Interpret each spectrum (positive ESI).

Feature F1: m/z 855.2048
strong (>30%): 855.201 [precursor]
medium (5-30%): 147.067 191.003 [C2H7O10+] 208.043 209.021 224.065 225.044 228.045 266.998 [C7H7O11+] 268.000 285.008 285.039 [C15H9O6+] 287.008 299.068 300.057 304.154 341.022 355.068 [C8H19O15+] 356.071 359.040 360.020 360.069 371.102 [C25H16NaO2+] 372.101 373.103 374.103 445.116 447.120
Annotation?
Best ion formula, uncertain: C42H40NaO18+. This scan alone may not settle the call. Eluted at 804 s.

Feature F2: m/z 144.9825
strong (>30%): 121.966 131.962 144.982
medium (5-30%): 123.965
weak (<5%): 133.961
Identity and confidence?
Reads as inorganic or metal-containing ion. Eluted at 829 s.

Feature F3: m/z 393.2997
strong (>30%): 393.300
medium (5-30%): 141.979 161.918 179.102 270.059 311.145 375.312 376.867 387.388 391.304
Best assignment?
Ion formula C22H42NaO4+; adduct and structure open. Another ion of the same compound would help confirm this. Eluted at 689 s.

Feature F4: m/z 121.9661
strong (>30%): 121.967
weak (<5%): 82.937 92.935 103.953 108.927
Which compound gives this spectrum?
Reads as inorganic or metal-containing ion. Eluted at 835 s.

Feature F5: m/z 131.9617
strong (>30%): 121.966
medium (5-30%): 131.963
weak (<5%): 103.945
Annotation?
Reads as inorganic or metal-containing ion. This scan alone may not settle the call. Eluted at 628 s.

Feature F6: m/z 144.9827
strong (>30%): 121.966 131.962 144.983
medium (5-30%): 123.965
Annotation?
Reads as inorganic or metal-containing ion. This scan alone may not settle the call. Eluted at 769 s.

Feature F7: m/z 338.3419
strong (>30%): 338.342 [precursor]
medium (5-30%): 83.087 95.085 [C7H11+] 100.074 [C5H10NO+] 149.135 303.305 [C22H39+ loss of H2O + NH3] 321.316 [C22H41O+ loss of NH3]
weak (<5%): 85.101 [C6H13+] 98.104 99.084 109.081 109.103 111.118 [C8H15+] 114.084 125.097 [C8H13O+] 142.120 153.131 156.180 205.199 226.211 240.237 268.267 281.124 282.277 [C18H36NO+ loss of C4H8] 296.296 [C19H38NO+ loss of C3H6] 296.348 297.313 [C20H41O+ loss of C2H3N] 319.921
Identity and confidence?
A weak lead: FA 22:1 amide, C22H43NO, [M+H]+. Eluted at 683 s.

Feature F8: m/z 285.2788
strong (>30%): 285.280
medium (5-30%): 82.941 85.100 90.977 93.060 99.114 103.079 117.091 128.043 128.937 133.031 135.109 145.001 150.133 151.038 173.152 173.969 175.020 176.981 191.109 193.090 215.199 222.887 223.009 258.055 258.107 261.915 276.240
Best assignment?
Best ion formula, uncertain: C18H37O2+. Eluted at 668 s.

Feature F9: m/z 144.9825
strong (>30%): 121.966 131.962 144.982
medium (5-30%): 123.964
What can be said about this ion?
Reads as inorganic or metal-containing ion. Eluted at 807 s.

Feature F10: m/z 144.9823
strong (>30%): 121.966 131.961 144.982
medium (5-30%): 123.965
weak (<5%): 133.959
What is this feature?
Reads as inorganic or metal-containing ion. Eluted at 618 s.

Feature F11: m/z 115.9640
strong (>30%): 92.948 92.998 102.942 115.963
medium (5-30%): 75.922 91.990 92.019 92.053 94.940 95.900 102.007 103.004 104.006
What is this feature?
Reads as inorganic or metal-containing ion. This scan alone may not settle the call. Eluted at 641 s.

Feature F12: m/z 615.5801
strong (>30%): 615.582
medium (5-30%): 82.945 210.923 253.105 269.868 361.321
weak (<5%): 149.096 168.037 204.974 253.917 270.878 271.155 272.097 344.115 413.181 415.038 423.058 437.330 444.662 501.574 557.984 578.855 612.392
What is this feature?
Best ion formula, uncertain: C38H76N2NaO2+. Another ion of the same compound would help confirm this. Eluted at 781 s.

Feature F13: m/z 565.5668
strong (>30%): 282.281 310.311 [C20H40NO+] 565.567 [precursor]
medium (5-30%): 281.295 [C18H37N2+] 283.287 299.306 [C18H39N2O+] 309.327 [C20H41N2+] 311.313 327.337 [C20H43N2O+]
weak (<5%): 300.315 308.327 563.234
Which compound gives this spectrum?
Likely N-[2-(hexadecanoylamino)ethyl]octadecanamide, CCCCCCCCCCCCCCCCCC(=O)NCCNC(=O)CCCCCCCCCCCCCCC or a close isomer (C36H72N2O2, [M+H]+). Likely class: Fatty Acyls. Eluted at 788 s.
Structure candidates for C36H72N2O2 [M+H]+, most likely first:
- N-[2-(hexadecanoylamino)ethyl]octadecanamide, CCCCCCCCCCCCCCCCCC(=O)NCCNC(=O)CCCCCCCCCCCCCCC: 0.73
- not listed: 0.27

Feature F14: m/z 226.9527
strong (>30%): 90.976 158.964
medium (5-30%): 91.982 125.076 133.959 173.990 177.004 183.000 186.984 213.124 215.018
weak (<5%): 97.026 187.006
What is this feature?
Probably not a sample metabolite as such: salt cluster ion, C3HO4F3Na3+. This scan alone may not settle the call. Eluted at 872 s.

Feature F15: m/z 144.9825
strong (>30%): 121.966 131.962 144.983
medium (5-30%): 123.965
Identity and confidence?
Reads as inorganic or metal-containing ion. Eluted at 733 s.

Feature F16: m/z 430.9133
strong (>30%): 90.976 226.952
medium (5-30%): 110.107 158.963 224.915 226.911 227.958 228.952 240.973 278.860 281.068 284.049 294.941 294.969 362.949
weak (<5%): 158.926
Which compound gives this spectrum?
Reads as inorganic or metal-containing ion. Eluted at 873 s.

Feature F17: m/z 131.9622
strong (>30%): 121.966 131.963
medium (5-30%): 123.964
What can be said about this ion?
Reads as inorganic or metal-containing ion. This scan alone may not settle the call. Eluted at 724 s.

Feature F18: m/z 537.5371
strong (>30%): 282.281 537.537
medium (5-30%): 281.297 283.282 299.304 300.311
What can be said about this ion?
Ion formula C34H69N2O2+; adduct and structure open. This scan alone may not settle the call. Eluted at 856 s.

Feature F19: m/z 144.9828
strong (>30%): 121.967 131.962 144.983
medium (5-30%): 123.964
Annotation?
Best ion formula, uncertain: C5H2N2NaS+. This scan alone may not settle the call. Some main peaks are unassigned, so the spectrum may be mixed. Eluted at 663 s.

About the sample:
Source: Citrus sinensis
MS platform: maXis 4G
Preparation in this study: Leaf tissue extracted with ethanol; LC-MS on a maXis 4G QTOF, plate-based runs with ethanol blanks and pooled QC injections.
Extract: ethanol
Material: leaf
Strain: Valencia orange
Title: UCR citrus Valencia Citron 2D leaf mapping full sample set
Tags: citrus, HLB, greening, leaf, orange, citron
